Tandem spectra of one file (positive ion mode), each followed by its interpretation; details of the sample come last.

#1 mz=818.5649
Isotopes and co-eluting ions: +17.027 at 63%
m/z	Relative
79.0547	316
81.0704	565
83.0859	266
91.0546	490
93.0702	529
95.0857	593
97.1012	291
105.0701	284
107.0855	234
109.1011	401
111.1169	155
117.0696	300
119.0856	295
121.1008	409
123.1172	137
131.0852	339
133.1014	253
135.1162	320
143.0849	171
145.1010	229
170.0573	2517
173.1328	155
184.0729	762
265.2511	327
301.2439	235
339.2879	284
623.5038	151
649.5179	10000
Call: Ion C47H81NO8P+, likely [M+H]+ of C47H80NO8P; structure open. Class: Glycerophospholipids. RT 8.6 min. Energy setting: 25.
Chance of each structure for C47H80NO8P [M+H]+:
  CCC=CCC=CCC=CCC=CCC=CCC=CCCC(=O)OC(COC(=O)CCCCCCCC=CCCCCCCCC)COP(=O)(O)OCCN(C)C 0.30
  CCC=CCC=CCC=CCC=CCC=CCC=CCCC(=O)OCC(COP(=O)(O)OCCN(C)C)OC(=O)CCCCCCCCCC=CCCCCCC 0.11
  not listed 0.59

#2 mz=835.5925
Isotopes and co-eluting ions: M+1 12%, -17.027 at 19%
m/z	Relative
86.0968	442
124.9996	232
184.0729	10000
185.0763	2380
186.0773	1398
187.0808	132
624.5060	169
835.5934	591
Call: Ion formula probably C47H84N2O8P+. RT 8.6 min. Energy setting: 25.

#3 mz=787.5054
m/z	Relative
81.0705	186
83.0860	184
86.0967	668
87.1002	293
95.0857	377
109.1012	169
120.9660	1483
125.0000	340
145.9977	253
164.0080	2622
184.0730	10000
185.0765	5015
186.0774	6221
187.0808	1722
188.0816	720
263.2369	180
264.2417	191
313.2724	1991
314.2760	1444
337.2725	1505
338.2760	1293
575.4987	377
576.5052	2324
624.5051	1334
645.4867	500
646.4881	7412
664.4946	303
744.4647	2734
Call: Neutral losses: C2H8NO4P to 646.4881. Low-mass fragments fit 86.0967 C5H12N+. No formula scored well. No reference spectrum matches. RT 8.7 min. Energy setting: 25.

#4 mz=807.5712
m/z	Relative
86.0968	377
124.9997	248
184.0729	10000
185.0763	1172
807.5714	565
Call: Likely the lipid PC 38:6 (C46H80NO8P, [M+H]+). What was isolated is the M+1 isotope of that ion. RT 8.8 min. Energy setting: 25.

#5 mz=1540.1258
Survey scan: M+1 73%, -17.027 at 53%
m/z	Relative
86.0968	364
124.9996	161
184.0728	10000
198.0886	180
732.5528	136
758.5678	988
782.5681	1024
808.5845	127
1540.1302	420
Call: Ion formula probably C86H161N2O16P2+. RT 8.7 min. Energy setting: 25.

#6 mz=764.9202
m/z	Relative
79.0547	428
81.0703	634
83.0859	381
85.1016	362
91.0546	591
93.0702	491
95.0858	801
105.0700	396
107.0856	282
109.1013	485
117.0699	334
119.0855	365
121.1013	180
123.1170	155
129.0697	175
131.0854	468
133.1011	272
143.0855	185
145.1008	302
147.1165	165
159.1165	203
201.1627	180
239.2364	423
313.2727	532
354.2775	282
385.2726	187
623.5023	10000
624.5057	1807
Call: Low-mass fragments fit 95.0858 C7H11+, 91.0546 C7H7+, 81.0703 C6H9+. No formula scored well. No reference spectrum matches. The spectrum may be mixed. RT 8.7 min. Energy setting: 25.

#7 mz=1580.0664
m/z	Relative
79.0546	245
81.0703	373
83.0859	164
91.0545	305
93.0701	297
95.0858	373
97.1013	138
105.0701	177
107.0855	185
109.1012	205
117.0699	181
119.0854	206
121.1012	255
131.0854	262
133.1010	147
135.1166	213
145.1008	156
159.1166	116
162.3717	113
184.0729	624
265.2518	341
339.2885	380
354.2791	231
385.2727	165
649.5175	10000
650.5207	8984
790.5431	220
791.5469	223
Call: Composition C90H153N2O16P2+; not identified further. This ion alone may not settle the call. Some main peaks are unassigned, so the spectrum may be mixed. RT 8.8 min. Energy setting: 25.

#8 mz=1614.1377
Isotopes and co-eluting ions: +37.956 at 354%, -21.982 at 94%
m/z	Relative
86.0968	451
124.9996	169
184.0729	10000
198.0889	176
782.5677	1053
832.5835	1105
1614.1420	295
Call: Ion formula probably C90H164N2NaO16P2+. RT 8.6 min. Energy setting: 25.

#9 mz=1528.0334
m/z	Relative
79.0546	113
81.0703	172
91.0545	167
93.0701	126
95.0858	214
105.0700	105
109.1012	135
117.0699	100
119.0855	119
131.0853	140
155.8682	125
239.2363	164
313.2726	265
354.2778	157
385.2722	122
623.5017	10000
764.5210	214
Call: Composition C86H149N2O16P2+; not identified further. This ion alone may not settle the call. Some main peaks are unassigned, so the spectrum may be mixed. RT 8.6 min. Energy setting: 25.

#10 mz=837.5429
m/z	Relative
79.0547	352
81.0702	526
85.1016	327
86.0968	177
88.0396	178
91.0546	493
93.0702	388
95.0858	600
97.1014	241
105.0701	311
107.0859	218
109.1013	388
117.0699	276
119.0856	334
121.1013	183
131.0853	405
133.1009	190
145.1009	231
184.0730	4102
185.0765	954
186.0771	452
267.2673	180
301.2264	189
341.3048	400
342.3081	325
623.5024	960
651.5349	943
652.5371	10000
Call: Composition C46H79NO10P+; not identified further. What was isolated is the M+1 isotope of that ion. The spectrum may be mixed. RT 8.7 min. Energy setting: 25.

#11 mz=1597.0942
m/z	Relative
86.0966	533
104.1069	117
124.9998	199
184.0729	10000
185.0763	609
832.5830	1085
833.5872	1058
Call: Likely the lipid PE 40:7 (C45H76NO8P, [2M+NH4]+). This ion alone may not settle the call. RT 8.6 min. Energy setting: 25.

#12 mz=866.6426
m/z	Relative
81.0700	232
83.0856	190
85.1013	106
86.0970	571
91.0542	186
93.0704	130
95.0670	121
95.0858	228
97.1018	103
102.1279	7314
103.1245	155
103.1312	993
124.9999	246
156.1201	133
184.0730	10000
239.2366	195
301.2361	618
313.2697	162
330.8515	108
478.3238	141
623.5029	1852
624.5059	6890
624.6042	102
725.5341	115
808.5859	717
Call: Low-mass fragments fit 102.1279 C6H16N+, 86.0970 C5H12N+. No formula scored well. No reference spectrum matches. RT 8.7 min. Energy setting: 25.

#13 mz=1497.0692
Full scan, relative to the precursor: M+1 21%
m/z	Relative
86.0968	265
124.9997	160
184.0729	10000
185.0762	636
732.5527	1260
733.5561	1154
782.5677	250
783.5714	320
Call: Likely the lipid PE 36:4 (C41H74NO8P, [2M+NH4]+). This ion alone may not settle the call. RT 8.6 min. Energy setting: 25.

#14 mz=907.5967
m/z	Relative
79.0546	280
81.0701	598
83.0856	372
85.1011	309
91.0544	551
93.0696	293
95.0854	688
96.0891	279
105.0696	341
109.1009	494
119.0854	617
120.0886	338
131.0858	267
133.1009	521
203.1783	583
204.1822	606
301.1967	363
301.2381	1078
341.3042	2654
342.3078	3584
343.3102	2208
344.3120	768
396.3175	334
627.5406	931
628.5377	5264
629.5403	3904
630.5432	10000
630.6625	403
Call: Low-mass fragments fit 119.0854 C9H11+, 95.0854 C7H11+, 81.0701 C6H9+. No formula scored well. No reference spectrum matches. RT 8.7 min. Energy setting: 25.

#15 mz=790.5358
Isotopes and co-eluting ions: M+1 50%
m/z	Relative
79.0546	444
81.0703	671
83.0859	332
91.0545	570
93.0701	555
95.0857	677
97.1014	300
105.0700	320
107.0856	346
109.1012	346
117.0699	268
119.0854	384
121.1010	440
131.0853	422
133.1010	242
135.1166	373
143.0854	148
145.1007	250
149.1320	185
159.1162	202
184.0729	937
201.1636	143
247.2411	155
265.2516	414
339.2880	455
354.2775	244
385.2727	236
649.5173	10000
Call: Neutral losses: C2H8NO4P to 649.5173. Composition C45H77NO8P+; not identified further. RT 8.7 min. Energy setting: 25.

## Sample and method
MS platform: Thermo Q Exactive Plus Orbitrap
Study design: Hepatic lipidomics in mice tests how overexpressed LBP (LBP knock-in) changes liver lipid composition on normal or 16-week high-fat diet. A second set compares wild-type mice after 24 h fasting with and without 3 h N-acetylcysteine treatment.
Run type: pooled QC
Method: positive mode, reversed phase C18
Sample: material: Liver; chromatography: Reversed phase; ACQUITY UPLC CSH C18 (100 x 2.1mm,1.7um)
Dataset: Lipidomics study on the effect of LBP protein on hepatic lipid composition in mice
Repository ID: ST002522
